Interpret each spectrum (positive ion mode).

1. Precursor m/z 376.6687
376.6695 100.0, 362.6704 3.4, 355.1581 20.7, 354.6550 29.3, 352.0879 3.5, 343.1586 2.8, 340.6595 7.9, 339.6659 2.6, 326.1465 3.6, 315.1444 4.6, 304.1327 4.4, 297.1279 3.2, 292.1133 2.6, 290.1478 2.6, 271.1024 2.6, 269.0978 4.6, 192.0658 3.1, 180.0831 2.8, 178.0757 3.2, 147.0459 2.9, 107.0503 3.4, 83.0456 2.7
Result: Reads as inorganic or metal-containing ion. This scan alone may not settle the call. (p = 0.78). Retention time: 217 s.

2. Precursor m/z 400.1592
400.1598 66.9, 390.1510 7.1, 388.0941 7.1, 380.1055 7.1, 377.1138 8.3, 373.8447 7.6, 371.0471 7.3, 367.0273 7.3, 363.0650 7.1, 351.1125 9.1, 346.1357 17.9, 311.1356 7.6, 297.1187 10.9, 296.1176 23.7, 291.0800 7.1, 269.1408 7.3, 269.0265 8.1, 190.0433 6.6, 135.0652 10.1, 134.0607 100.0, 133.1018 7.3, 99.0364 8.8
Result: Tentative composition C18H26NO9+. This scan alone may not settle the call. (p = 0.83). Retention time: 223 s.
Fragment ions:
  m/z 133.1018 C10H13+
  m/z 134.0607 C8H8NO+
  m/z 269.0265 C11H9O8+
  m/z 400.1598 C18H26NO9+ (precursor)

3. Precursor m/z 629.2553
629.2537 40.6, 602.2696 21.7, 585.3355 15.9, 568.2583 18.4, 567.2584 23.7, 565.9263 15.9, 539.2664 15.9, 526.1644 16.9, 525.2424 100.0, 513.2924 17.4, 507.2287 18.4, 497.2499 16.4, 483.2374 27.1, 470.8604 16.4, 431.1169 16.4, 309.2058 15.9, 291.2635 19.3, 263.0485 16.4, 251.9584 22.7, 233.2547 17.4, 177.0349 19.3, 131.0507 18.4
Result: Tentative composition C31H42NaO12+. This scan alone may not settle the call. Retention time: 226 s.

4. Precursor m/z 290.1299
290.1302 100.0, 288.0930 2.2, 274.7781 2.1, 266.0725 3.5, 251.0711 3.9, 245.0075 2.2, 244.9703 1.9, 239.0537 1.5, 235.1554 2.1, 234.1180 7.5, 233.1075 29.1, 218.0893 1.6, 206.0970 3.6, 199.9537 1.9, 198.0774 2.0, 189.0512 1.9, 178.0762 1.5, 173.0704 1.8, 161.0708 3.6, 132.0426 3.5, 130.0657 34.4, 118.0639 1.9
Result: C18H16N3O+; most likely C18H15N3O as [M+H]+. No structure assigned. This scan alone may not settle the call. (p = 0.85). Retention time: 227 s.
Fragment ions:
  m/z 118.0639 C8H8N+
  m/z 130.0657 C9H8N+
  m/z 161.0708 C9H9N2O+
  m/z 173.0704 C10H9N2O+
  m/z 206.0970 C15H12N+
  m/z 233.1075 C16H13N2+
  m/z 290.1302 C18H16N3O+ (precursor)

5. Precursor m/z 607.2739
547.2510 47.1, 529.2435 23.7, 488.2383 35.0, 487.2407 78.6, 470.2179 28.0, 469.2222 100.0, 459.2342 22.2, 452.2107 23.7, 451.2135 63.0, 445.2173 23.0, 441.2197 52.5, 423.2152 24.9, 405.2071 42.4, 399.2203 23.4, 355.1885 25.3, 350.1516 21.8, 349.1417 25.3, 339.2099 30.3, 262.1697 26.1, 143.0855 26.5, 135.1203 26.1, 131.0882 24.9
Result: Tentative composition C31H43O12+. (p = 0.83). Retention time: 227 s.
Fragment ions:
  m/z 143.0855 C11H11+
  m/z 355.1885 C22H27O4+
  m/z 399.2203 C17H35O10+
  m/z 423.2152 C26H31O5+
  m/z 451.2135 C20H35O11+
  m/z 459.2342 C26H35O7+
  m/z 469.2222 C27H33O7+
  m/z 529.2435 C29H37O9+
  m/z 547.2510 C29H39O10+

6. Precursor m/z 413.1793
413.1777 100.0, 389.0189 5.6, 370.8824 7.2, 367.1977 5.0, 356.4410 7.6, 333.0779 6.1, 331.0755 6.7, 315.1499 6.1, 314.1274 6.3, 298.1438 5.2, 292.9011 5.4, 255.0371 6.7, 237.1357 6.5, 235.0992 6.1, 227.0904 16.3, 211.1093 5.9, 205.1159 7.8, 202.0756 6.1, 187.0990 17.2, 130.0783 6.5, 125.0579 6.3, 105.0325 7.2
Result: Tentative composition C20H29O9+. This scan alone may not settle the call. Retention time: 228 s.

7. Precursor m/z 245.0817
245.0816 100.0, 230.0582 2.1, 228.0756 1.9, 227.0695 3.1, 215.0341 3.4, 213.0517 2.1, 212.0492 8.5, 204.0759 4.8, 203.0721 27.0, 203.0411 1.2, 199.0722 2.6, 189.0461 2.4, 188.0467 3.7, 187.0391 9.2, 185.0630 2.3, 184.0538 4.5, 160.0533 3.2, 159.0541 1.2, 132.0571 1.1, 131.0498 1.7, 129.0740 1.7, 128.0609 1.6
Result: Ion formula C14H13O4+; adduct and structure open. This scan alone may not settle the call. Retention time: 232 s.

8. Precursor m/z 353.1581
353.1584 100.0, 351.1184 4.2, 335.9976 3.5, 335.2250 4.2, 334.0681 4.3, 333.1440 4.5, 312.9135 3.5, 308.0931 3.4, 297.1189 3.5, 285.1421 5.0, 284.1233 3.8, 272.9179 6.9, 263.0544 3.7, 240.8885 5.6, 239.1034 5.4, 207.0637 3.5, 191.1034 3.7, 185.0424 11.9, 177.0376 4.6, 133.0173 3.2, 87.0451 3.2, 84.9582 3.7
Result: Tentative composition C16H26NaO7+. This scan alone may not settle the call. Retention time: 234 s.

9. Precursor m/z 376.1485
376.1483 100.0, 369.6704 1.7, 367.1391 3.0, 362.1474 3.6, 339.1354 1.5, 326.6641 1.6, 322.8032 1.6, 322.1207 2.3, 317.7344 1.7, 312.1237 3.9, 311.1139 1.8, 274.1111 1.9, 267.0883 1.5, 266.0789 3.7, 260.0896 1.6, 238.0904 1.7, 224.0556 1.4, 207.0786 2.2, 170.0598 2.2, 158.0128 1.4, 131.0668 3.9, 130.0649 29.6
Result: Tentative composition C22H22N3OS+. This scan alone may not settle the call. (p = 0.71). Retention time: 237 s.
Fragment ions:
  m/z 130.0649 C9H8N+
  m/z 170.0598 C11H8NO+
  m/z 376.1483 C22H22N3OS+ (precursor)

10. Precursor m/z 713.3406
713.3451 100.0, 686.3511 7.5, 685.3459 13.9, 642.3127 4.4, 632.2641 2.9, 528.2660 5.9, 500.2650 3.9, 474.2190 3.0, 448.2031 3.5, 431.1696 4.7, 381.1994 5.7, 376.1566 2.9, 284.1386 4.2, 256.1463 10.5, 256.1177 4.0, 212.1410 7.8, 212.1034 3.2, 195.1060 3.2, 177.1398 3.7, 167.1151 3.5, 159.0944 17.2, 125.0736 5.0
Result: C37H45N8O7+; most likely C37H44N8O7 as [M+H]+. No structure assigned. Likely class: Carboxylic acids and derivatives. This scan alone may not settle the call. (p = 0.93). Retention time: 238 s.
Fragment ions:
  m/z 167.1151 C4H15N4O3+
  m/z 177.1398 C11H17N2+
  m/z 212.1034 C9H14N3O3+
  m/z 284.1386 C16H18N3O2+
  m/z 632.2641 C35H34N7O5+
  m/z 685.3459 C36H45N8O6+
  m/z 713.3451 C37H45N8O7+ (precursor)
Structure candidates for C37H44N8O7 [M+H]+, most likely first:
  19% CC1NC(=O)CNC(=O)CNC(=O)C(Cc2ccccc2)NC(=O)C(Cc2c[nH]c3ccccc23)NC(=O)C2CCCN2C(=O)C2CCCN2C1=O (in silico)
  81% something else

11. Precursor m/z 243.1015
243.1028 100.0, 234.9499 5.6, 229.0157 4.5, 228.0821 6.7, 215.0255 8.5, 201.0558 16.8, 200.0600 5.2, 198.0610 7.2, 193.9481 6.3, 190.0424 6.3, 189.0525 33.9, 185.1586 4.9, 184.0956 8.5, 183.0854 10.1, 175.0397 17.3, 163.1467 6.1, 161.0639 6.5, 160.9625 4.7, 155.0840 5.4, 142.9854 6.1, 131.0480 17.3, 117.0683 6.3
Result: Ion formula C15H15O3+; adduct and structure open. Retention time: 238 s.

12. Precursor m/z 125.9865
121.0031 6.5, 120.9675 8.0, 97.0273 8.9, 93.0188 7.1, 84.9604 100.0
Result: Probably not a sample metabolite as such: calcium adduct ion, CaC3H4NO2+. This scan alone may not settle the call. (p = 0.85). Retention time: 242 s.

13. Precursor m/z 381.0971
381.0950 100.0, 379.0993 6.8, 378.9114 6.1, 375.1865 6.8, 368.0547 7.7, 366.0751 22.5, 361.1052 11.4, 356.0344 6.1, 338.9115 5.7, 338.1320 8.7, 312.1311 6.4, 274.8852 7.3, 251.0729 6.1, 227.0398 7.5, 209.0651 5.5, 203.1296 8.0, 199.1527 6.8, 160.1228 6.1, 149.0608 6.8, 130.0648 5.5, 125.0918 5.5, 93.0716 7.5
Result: Tentative composition C19H18NaO7+. This scan alone may not settle the call. Retention time: 242 s.

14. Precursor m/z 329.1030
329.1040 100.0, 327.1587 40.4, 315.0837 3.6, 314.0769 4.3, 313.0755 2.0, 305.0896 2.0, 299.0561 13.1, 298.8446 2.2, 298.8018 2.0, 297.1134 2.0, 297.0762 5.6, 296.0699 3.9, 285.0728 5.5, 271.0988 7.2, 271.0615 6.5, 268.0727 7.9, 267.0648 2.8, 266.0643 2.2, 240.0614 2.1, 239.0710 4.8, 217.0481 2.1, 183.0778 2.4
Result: C18H17O6+; most likely C18H16O6 as [M+H]+. No structure assigned. Likely class: Flavonoids. (p = 0.95). Retention time: 245 s.
Fragment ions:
  m/z 217.0481 C12H9O4+
  m/z 239.0710 C15H11O3+
  m/z 267.0648 C16H11O4+
  m/z 271.0615 C15H11O5+
  m/z 271.0988 C16H15O4+
  m/z 285.0728 C16H13O5+
  m/z 297.0762 C17H13O5+
  m/z 299.0561 C16H11O6+
  m/z 315.0837 C17H15O6+
  m/z 329.1040 C18H17O6+ (precursor)

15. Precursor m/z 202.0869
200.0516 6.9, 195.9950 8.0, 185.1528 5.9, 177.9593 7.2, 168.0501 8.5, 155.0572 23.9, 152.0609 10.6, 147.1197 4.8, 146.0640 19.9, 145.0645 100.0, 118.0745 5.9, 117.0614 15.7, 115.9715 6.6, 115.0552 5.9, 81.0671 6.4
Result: Tentative composition C12H12NO2+. (p = 0.84). Retention time: 248 s.
Fragment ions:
  m/z 115.0552 C9H7+
  m/z 145.0645 C10H9O+

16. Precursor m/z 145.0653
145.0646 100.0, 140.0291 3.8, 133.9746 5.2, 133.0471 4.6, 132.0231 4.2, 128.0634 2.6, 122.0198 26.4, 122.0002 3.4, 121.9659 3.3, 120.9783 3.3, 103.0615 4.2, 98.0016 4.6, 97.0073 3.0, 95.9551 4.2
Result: Tentative composition C10H9O+. Possibly formed in the source. Retention time: 249 s.

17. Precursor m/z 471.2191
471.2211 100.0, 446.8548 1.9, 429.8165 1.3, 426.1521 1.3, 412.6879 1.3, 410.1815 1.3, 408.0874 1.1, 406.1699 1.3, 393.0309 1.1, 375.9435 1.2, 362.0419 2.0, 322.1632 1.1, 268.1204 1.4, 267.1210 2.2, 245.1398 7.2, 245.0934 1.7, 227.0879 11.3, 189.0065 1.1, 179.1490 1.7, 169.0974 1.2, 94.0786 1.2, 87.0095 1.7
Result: Tentative composition C21H36NaO10+. This scan alone may not settle the call. (p = 0.85). Retention time: 251 s.
Fragment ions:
  m/z 227.0879 C9H16NaO5+
  m/z 245.1398 C12H21O5+
  m/z 471.2211 C21H36NaO10+ (precursor)

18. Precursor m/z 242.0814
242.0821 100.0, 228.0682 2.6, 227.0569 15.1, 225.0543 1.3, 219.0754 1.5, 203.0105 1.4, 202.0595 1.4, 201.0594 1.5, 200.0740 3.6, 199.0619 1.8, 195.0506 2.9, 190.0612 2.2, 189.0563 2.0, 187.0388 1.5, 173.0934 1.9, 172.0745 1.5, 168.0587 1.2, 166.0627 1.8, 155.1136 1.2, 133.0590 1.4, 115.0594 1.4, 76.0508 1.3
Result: Tentative composition C14H12NO3+. (p = 0.79). Retention time: 254 s.
Fragment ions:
  m/z 172.0745 C11H10NO+
  m/z 187.0388 C11H7O3+
  m/z 225.0543 C14H9O3+
  m/z 242.0821 C14H12NO3+ (precursor)

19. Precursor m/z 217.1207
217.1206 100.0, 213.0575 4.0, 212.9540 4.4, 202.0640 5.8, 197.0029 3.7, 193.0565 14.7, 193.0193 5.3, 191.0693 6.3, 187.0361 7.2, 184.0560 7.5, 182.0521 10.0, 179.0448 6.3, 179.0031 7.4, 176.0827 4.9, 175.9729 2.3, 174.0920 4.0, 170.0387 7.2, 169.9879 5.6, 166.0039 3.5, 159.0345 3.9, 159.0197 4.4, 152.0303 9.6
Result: Ion formula C12H18NaO2+; adduct and structure open. This ion alone may not settle the call. Retention time: 259 s.

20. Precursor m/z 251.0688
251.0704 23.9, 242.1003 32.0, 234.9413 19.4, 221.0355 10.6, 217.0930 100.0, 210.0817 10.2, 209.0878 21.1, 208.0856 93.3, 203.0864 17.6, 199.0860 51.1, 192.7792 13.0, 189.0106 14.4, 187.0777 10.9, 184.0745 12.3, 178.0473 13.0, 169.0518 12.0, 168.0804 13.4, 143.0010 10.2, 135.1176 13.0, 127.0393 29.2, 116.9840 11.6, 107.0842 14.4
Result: Ion formula C14H12NaO3+; adduct and structure open. This ion alone may not settle the call. Some main peaks are unassigned, so the spectrum may be mixed. Retention time: 260 s.

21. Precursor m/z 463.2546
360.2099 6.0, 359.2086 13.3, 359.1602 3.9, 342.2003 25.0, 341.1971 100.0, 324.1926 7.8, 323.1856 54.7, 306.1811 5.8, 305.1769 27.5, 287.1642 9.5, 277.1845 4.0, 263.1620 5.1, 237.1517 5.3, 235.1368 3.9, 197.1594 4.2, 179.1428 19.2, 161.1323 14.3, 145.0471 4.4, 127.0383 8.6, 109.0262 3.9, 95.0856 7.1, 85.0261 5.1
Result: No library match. Formula: undetermined. Fragments with one fitting formula: 161.1323 C12H17+, 95.0856 C7H11+. Retention time: 261 s.

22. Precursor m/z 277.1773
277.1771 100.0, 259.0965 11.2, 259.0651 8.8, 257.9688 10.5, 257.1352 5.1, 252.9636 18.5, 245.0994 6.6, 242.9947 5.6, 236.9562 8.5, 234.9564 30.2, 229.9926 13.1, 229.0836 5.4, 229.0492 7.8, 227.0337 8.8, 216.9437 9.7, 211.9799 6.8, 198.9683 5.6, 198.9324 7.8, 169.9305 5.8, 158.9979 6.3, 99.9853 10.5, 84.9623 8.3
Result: Tentative composition C17H25O3+. This spectrum alone may not be enough to confirm it. Retention time: 264 s.

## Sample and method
Sample origin: Citrus sinensis
Instrument: maXis 4G
Preparation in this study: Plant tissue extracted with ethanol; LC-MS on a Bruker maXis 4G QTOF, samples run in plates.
Strain: Hamlin
Hlb disease rating: 1
Genotype: rootstock: Swingle
Material: Leaf
Title: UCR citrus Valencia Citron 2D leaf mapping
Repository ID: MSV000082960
